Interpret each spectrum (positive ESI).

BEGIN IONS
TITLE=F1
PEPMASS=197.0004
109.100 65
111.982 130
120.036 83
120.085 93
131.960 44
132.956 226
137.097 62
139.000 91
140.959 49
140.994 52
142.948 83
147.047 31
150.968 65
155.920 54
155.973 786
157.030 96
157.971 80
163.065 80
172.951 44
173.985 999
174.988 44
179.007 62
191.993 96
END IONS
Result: Likely inorganic or metal-containing ion. It comes off at 4.0 min.

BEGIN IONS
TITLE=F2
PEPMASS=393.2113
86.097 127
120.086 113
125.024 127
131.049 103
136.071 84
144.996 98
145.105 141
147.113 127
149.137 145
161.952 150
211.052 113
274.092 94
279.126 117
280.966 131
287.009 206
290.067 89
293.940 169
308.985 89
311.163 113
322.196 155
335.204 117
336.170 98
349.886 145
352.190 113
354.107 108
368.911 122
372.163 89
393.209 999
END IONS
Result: No formula scored well. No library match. It comes off at 4.1 min.

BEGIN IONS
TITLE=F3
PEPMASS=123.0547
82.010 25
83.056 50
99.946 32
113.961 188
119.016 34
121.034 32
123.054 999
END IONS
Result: Ion formula probably C6H7N2O+. It comes off at 4.1 min.

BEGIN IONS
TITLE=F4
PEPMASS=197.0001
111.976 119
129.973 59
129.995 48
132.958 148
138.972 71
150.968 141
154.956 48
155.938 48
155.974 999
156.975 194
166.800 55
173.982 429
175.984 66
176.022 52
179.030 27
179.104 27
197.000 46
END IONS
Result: Likely inorganic or metal-containing ion. It comes off at 4.1 min.

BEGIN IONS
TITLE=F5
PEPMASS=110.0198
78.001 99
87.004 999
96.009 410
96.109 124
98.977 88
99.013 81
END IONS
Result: Likely magnesium adduct ion: MgC2H4N3O+. It comes off at 4.1 min.

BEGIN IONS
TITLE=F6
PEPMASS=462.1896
130.050 141 C5H8NO3+
134.016 96
137.093 72
148.057 69
177.119 72
179.045 173 C8H7N2O3+
194.098 89 C14H12N+
226.877 64
256.145 79
263.060 64 C10H15O6S+ loss of C9H17N3O2
308.049 69
308.091 999 C10H18N3O6S+ loss of C9H14O2
309.094 101
317.115 74
328.045 101
332.718 96
339.945 64
375.107 64 C16H23O8S+ loss of C3H9N3
377.463 79
391.045 79
401.090 84
402.230 69
419.055 69
444.175 124 C19H30N3O7S+ loss of H2O
444.257 94
445.197 69
460.650 99
462.185 79 C19H32N3O8S+ (precursor)
END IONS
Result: Ion formula probably C19H32N3O8S+. A better scan would help confirm this. It comes off at 4.1 min.

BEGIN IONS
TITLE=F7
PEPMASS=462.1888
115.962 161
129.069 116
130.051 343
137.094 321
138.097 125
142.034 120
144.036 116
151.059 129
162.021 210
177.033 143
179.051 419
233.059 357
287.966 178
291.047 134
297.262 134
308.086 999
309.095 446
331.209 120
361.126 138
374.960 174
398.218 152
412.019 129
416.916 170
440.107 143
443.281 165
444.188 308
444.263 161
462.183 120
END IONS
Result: Ion formula probably C19H32N3O8S+. A better scan would help confirm this. It comes off at 4.1 min.

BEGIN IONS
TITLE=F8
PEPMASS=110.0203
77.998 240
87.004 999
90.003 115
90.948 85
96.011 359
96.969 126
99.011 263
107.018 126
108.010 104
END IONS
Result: Likely magnesium adduct ion: MgC2H4N3O+. A better scan would help confirm this. It comes off at 4.1 min.

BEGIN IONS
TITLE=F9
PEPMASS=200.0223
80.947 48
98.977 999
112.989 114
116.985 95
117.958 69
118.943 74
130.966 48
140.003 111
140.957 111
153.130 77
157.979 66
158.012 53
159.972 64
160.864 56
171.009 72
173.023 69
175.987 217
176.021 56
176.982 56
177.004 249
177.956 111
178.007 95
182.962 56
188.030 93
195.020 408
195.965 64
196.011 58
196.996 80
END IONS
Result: Likely calcium adduct ion: CaC6H10NO4+. It comes off at 4.1 min.

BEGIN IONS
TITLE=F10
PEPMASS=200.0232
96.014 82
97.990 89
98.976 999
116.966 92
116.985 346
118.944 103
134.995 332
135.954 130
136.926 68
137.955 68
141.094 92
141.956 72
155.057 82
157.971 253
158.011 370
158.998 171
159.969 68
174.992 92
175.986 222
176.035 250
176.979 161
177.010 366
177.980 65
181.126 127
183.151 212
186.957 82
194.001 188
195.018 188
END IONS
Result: Likely calcium adduct ion: CaC6H10NO4+. It comes off at 4.3 min.

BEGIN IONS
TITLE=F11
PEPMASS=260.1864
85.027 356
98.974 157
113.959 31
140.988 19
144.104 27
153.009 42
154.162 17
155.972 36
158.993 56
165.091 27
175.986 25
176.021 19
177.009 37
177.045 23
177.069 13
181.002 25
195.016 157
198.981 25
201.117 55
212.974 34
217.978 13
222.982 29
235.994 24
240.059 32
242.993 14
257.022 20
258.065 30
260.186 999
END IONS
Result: Ion formula C13H26NO4+; adduct and structure open. A better scan would help confirm this. It comes off at 4.3 min.

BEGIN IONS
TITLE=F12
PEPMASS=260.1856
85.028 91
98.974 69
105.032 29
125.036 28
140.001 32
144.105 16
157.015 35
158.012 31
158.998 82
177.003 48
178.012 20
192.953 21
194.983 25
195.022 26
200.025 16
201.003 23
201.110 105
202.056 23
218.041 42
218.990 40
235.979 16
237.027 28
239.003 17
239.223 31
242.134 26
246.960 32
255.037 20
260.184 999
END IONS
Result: Ion formula probably C13H26NO4+. It comes off at 4.3 min.

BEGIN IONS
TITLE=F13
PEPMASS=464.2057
76.022 79 C2H6NS+
83.048 48 C5H7O+
130.048 39
139.112 253 C9H15O+
144.004 47 C3H2N3O4+
161.043 29
162.022 212 C5H8NO3S+
163.019 29
177.029 97 C8H5N2O3+
179.049 452
233.055 79 C11H9N2O4+
234.062 57 C8H12NO7+
299.998 36
306.072 35
308.092 999
309.097 95
310.088 112
317.152 37
390.783 29
402.053 30
424.054 29
425.140 30
433.216 35
445.016 33
446.202 130
448.168 37
457.991 30
464.207 142 C19H34N3O8S+ (precursor)
END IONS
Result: [M+H]+ of C19H33N3O8S; probably 4-hydroxynonenal glutathione, CCCCCC(O)C(CC=O)SCC(NC(=O)CCC(N)C(=O)O)C(=O)NCC(=O)O or a near isomer. Likely class: Carboxylic acids and derivatives. It comes off at 4.4 min.
Structure candidates for C19H33N3O8S [M+H]+, most likely first: 30% GSHNA, CCCCCC1OC(O)CC1SCC(NC(=O)CCC(N)C(=O)O)C(=O)NCC(=O)O; 24% 4-hydroxynonenal glutathione, CCCCCC(O)C(CC=O)SCC(NC(=O)CCC(N)C(=O)O)C(=O)NCC(=O)O; 46% something else

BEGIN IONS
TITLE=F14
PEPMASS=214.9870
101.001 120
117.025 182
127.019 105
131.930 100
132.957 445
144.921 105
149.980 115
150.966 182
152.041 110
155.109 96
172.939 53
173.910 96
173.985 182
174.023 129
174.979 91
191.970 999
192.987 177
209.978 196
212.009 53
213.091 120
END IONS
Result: Likely inorganic or metal-containing ion. A better scan would help confirm this. It comes off at 4.4 min.

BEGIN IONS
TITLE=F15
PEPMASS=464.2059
112.043 53
116.010 56
116.070 49 C5H10NO2+
139.111 282 C9H15O+
140.113 47
142.032 92 C6H8NOS+
146.998 64
179.044 94 C8H7N2O3+
180.051 73 C5H10NO6+
197.012 66 C5H9O6S+
215.059 54
233.062 68 C13H13O2S+
244.988 64
280.039 54
295.038 109
308.094 999
309.096 122
316.945 62
317.959 62
342.023 56
366.089 96
369.423 69
372.999 56
386.068 53
396.872 54
405.150 62
446.155 64
446.195 81 C19H32N3O7S+ loss of H2O
END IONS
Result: Ion formula probably C19H34N3O8S+. It comes off at 4.4 min.
Structure candidates for C19H33N3O8S [M+H]+, most likely first: 38% GSHNA, CCCCCC1OC(O)CC1SCC(NC(=O)CCC(N)C(=O)O)C(=O)NCC(=O)O; 6% 4-hydroxynonenal glutathione, CCCCCC(O)C(CC=O)SCC(NC(=O)CCC(N)C(=O)O)C(=O)NCC(=O)O; 56% something else

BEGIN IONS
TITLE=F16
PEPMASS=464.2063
76.020 133
85.048 44
139.111 319 C9H15O+
140.122 44
170.032 77
179.049 264
182.081 46 C9H12NO3+
214.128 66
233.061 114
258.088 46
286.003 46
291.065 58 C10H15N2O6S+ loss of C9H19NO2
292.043 46
294.994 52
308.091 999 C10H18N3O6S+ loss of C9H16O2
309.092 131
344.182 49
344.910 58
345.207 54 C18H33O4S+ loss of CHN3O4
354.900 55
355.000 51
373.379 77
410.434 51
415.379 55
445.199 47
446.190 199
457.198 54
462.228 55
END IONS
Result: Tentatively 4-hydroxynonenal glutathione, CCCCCC(O)C(CC=O)SCC(NC(=O)CCC(N)C(=O)O)C(=O)NCC(=O)O or a related isomer (C19H33N3O8S, [M+H]+). A better scan would help confirm this. It comes off at 4.5 min.
Structure candidates for C19H33N3O8S [M+H]+, most likely first: 23% 4-hydroxynonenal glutathione, CCCCCC(O)C(CC=O)SCC(NC(=O)CCC(N)C(=O)O)C(=O)NCC(=O)O; 18% GSHNA, CCCCCC1OC(O)CC1SCC(NC(=O)CCC(N)C(=O)O)C(=O)NCC(=O)O; 59% something else

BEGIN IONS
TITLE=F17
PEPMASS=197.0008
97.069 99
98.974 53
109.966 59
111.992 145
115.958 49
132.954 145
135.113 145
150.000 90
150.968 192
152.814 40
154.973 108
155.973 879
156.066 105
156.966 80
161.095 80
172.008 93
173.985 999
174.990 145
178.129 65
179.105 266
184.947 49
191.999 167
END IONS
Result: Likely inorganic or metal-containing ion. It comes off at 4.5 min.

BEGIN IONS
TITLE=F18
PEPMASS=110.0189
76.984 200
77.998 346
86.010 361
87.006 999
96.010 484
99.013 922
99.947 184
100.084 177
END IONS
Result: Likely magnesium adduct ion: MgC2H7O2Na+. It comes off at 4.5 min.

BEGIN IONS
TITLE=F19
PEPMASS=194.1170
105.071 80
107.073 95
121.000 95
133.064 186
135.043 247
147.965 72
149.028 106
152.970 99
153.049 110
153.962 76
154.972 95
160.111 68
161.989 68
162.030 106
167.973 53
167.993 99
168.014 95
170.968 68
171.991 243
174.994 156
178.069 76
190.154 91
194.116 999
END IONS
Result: C11H16NO2+; most likely C11H15NO2 as [M+H]+. No structure assigned. It comes off at 4.5 min.

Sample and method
Acquired on: maXis
Run type: pooled QC
Title: CalTech murine model autism study
Tags: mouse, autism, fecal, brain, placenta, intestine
